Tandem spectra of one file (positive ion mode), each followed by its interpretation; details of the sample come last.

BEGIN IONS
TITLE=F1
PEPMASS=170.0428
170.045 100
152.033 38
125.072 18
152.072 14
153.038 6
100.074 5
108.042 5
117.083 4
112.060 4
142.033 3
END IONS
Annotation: Composition C5H9NNaO4+; not identified further. This ion alone may not settle the call. tR 0.3 min.

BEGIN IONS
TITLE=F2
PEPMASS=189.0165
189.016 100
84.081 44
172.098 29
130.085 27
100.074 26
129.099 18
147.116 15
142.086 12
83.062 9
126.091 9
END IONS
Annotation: No confident match or formula. tR 0.3 min.

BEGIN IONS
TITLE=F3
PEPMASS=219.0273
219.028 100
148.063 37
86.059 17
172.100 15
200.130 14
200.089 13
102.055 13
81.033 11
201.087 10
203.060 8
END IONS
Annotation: By mass alone: 102.055 C4H8NO2+, 86.059 C4H8NO+. tR 0.3 min.

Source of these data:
Species: Mus musculus
Acquired on: maXis
Preparation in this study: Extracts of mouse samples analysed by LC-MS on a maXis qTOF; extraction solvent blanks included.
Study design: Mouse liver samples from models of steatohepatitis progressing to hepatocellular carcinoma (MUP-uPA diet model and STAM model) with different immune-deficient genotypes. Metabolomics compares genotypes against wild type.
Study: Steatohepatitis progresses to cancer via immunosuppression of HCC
Tags: HCC, NAFLD, NASH
MassIVE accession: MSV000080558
